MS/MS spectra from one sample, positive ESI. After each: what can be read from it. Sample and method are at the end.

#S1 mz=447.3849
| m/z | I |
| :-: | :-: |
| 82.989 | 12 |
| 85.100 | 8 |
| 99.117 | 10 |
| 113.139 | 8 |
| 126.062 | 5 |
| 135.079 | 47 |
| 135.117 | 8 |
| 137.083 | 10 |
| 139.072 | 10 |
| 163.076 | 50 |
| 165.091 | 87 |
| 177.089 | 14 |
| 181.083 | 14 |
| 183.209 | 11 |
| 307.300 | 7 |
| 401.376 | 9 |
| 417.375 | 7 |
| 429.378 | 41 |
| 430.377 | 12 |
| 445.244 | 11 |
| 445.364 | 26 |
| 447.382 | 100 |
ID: Tentative composition C29H51O3+. A better scan would help confirm this. Retention time: 13.3 min.

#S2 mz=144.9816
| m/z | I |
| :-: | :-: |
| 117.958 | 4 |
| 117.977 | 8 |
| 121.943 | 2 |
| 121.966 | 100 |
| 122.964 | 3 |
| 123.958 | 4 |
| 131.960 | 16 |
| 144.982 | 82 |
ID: Reads as inorganic or metal-containing ion. Confidence 0.80. Retention time: 13.3 min.

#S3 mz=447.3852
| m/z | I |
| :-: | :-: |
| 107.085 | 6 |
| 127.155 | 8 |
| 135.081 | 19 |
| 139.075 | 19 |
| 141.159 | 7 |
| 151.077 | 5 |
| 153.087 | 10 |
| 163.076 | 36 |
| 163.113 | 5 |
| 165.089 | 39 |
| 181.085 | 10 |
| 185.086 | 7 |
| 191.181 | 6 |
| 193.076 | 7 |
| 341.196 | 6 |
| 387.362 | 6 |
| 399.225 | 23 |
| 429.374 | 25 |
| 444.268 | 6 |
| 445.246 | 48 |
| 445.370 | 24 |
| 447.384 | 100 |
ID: Losses from the precursor: H2O to 429.374. Fragments with one fitting formula: 135.081 C9H11O+, 107.085 C8H11+. Retention time: 13.3 min.

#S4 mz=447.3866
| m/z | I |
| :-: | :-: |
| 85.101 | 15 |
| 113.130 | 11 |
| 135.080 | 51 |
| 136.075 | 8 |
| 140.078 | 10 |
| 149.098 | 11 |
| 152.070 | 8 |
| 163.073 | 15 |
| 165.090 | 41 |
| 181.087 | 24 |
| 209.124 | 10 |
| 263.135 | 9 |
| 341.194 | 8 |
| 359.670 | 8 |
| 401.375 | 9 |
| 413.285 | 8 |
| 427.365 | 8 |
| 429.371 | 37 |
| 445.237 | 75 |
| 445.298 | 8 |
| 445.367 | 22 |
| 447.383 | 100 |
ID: Fragments with one fitting formula: 152.070 C8H10NO2+, 135.080 C9H11O+, 85.101 C6H13+. Retention time: 13.4 min.

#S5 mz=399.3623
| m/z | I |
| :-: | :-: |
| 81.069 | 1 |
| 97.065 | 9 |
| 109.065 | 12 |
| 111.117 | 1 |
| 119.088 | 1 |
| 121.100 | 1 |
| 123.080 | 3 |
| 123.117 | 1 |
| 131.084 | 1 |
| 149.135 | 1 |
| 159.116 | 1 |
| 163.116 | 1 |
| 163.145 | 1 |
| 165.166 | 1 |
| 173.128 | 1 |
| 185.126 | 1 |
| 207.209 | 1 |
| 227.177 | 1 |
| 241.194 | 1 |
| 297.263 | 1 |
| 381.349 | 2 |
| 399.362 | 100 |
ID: Tentatively campest-4-en-3-one, CC(C)C(C)CCC(C)C1CCC2C3CCC4=CC(=O)CCC4(C)C3CCC12C (C28H46O, [M+H]+). Likely class: Steroids and steroid derivatives. Confidence 0.67. Retention time: 13.4 min.
Ranked candidates for C28H46O [M+H]+: campest-4-en-3-one, CC(C)C(C)CCC(C)C1CCC2C3CCC4=CC(=O)CCC4(C)C3CCC12C, p=0.67 | CCC(C)CCCC(C)C1CCC2C3CCC4=CC(=O)CCC4(C)C3CCC12C, p=0.03 | other, p=0.30

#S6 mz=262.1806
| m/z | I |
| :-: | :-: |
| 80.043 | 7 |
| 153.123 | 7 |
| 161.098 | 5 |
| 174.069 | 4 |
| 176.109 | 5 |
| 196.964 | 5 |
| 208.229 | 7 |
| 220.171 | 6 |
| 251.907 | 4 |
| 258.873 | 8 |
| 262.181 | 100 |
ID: Losses from the precursor: C2H2O to 220.171. Tentative composition C16H24NO2+. A better scan would help confirm this. Retention time: 13.4 min.

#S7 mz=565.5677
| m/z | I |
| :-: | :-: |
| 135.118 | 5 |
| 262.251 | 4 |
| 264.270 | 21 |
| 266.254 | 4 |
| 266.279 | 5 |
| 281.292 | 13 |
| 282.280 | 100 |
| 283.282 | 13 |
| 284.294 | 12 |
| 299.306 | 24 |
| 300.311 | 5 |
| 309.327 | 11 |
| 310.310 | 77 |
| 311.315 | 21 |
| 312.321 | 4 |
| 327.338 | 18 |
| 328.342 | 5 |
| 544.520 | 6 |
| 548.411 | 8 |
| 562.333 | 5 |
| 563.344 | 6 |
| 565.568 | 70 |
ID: Tentative composition C36H73N2O2+. The call may need more than this one scan. Confidence 0.67. Retention time: 13.4 min.
Ranked candidates for C36H72N2O2 [M+H]+: N-[2-(hexadecanoylamino)ethyl]octadecanamide, CCCCCCCCCCCCCCCCCC(=O)NCCNC(=O)CCCCCCCCCCCCCCC, p=0.10 | CCCCCCCCCCCCCCCC(=O)NCCN(CC)C(=O)CCCCCCCCCCCCCCC (in silico), p=0.04 | other, p=0.86

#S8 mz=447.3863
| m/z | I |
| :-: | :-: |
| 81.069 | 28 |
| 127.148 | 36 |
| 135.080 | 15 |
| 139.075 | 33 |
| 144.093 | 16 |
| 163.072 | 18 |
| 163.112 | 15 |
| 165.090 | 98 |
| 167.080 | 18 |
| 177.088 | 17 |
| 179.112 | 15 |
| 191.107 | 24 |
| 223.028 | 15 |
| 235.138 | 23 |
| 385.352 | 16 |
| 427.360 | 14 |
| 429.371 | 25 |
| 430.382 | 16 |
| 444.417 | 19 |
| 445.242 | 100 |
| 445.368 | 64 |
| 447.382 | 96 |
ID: Fragments with one fitting formula: 163.112 C11H15O+, 139.075 C8H11O2+, 135.080 C9H11O+, 127.148 C9H19+. Retention time: 13.4 min.

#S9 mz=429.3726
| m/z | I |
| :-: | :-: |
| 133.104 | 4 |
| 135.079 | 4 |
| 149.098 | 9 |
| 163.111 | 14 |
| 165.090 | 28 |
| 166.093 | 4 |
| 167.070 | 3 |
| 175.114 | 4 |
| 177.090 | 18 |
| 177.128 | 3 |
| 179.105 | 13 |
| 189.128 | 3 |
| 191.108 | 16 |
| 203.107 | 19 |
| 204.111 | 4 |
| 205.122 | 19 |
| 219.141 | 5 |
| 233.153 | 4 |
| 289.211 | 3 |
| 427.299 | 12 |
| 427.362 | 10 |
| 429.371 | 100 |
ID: The ion is C29H49O2+. A better scan would help confirm this. Retention time: 13.4 min.

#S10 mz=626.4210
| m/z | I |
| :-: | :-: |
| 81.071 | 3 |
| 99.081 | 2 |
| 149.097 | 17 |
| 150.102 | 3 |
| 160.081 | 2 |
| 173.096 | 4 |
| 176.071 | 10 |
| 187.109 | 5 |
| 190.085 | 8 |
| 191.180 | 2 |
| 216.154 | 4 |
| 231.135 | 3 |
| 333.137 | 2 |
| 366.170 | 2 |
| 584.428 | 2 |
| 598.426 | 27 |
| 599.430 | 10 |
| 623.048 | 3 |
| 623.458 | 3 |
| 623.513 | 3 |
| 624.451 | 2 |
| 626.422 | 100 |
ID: Losses from the precursor: CO to 598.426. Retention time: 13.4 min.

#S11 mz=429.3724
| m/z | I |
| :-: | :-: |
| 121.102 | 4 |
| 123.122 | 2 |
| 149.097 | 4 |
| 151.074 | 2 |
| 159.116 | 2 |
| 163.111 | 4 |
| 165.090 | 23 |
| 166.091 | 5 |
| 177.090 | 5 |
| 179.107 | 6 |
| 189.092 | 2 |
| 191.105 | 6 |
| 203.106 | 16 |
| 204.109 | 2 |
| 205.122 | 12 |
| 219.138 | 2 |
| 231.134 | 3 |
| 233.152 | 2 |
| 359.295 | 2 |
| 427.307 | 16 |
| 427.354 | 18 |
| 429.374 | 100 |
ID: The ion is C29H49O2+. Likely class: Prenol lipids. A better scan would help confirm this. Confidence 0.94. Retention time: 13.4 min.
Ranked candidates for C29H48O2 [M+H]+: C=C(C)CCCC(C)CCCC(C)CCCC1(C)CCc2c(C)c(O)c(C)c(C)c2O1, p=0.30 | C=C(C)C(CCC(C)CCCC(C)C)CCC1(C)CCc2c(C)c(O)c(C)c(C)c2O1, p=0.03 | other, p=0.67

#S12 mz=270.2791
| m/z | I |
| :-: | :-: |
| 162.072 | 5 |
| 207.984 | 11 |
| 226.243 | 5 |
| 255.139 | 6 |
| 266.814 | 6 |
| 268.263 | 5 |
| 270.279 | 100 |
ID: Tentative composition C17H36NO+. A better scan would help confirm this. Retention time: 13.4 min.

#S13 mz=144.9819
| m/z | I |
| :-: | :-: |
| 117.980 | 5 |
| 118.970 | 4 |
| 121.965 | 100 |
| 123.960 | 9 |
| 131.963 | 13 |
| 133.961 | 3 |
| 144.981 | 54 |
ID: Reads as inorganic or metal-containing ion. Confidence 0.80. Retention time: 13.4 min.

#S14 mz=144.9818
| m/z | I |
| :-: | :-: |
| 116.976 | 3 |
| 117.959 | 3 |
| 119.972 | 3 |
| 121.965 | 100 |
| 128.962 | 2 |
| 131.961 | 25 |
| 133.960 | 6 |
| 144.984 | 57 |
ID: Reads as inorganic or metal-containing ion. Confidence 0.80. Retention time: 13.4 min.

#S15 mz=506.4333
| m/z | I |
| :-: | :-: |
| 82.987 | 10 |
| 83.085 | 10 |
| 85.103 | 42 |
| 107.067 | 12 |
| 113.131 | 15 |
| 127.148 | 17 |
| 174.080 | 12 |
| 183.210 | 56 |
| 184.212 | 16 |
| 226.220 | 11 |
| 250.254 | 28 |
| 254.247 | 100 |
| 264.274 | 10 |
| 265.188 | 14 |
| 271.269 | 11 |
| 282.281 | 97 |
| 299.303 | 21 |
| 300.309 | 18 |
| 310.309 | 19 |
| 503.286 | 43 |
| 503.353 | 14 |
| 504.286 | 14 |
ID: Fragments with one fitting formula: 127.148 C9H19+, 83.085 C6H11+. Retention time: 13.5 min.

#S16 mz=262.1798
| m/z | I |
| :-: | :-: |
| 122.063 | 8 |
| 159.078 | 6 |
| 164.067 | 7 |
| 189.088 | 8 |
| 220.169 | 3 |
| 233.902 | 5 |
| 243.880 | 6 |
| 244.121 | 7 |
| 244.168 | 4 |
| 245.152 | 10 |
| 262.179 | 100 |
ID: Losses from the precursor: H2O to 244.168, C2H2O to 220.169. Fragment formulas: 244.168 C16H22NO+, 220.169 C14H22NO+. Tentative composition C16H24NO2+. Retention time: 13.5 min.

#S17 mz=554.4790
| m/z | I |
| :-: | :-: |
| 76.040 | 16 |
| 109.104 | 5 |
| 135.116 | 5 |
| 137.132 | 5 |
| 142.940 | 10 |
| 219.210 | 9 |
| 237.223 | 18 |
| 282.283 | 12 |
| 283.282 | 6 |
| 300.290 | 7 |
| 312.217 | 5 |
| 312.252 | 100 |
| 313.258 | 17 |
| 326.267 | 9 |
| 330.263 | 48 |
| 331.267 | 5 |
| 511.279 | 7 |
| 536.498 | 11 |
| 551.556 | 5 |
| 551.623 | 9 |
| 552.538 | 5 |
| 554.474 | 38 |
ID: Tentative composition C33H64NO5+. A better scan would help confirm this. Retention time: 13.5 min.

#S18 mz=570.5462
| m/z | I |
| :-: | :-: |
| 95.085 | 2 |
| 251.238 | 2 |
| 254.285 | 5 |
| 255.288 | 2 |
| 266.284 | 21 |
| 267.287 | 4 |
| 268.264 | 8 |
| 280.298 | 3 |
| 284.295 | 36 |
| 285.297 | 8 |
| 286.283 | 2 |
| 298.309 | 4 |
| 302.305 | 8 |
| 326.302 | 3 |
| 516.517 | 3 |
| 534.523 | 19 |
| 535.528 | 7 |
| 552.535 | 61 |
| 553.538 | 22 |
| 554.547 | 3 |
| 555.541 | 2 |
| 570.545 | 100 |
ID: Losses from the precursor: H2O to 552.535, 2 H2O to 534.523. A weak lead: Cer 35:0;O3, C35H71NO4, [M+H]+. Confidence 0.52. Retention time: 13.5 min.

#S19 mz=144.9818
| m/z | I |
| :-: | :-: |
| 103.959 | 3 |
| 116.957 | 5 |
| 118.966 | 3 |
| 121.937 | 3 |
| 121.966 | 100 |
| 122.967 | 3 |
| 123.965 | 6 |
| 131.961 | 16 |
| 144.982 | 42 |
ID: Reads as inorganic or metal-containing ion. Confidence 0.80. Retention time: 13.5 min.

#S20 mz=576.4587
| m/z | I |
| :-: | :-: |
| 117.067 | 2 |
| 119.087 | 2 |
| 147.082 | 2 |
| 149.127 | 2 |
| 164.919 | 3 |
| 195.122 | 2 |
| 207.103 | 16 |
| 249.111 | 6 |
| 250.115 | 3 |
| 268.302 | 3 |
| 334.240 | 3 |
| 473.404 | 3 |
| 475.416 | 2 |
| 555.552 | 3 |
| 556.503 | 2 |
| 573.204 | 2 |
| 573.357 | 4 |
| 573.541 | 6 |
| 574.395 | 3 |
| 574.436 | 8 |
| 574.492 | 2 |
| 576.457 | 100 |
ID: Tentative composition C33H63NNaO5+. Another ion of the same compound would help confirm this. Retention time: 13.5 min.

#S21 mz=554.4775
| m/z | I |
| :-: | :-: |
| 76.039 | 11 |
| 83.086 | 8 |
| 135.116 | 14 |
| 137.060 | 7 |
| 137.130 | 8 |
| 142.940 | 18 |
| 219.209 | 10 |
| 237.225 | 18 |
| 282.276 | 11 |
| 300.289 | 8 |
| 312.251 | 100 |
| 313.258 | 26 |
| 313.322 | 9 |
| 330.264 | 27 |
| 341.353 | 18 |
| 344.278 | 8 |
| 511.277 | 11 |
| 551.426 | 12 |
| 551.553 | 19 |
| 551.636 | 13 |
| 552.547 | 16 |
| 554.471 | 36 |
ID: C33H64NO5+; most likely C33H63NO5 as [M+H]+. No structure assigned. Retention time: 13.5 min.

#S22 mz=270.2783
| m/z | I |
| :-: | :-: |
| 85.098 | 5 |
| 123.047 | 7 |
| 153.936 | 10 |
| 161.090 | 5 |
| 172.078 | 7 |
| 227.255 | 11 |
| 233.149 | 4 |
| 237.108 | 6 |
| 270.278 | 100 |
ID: Tentative composition C17H36NO+. A better scan would help confirm this. Retention time: 13.5 min.

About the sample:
Organism or sample type: Mus musculus
Mass spectrometer: Bruker impact HD (Q-TOF)
Preparation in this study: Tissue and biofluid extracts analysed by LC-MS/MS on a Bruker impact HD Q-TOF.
Time: embryonic day 17.5
Study: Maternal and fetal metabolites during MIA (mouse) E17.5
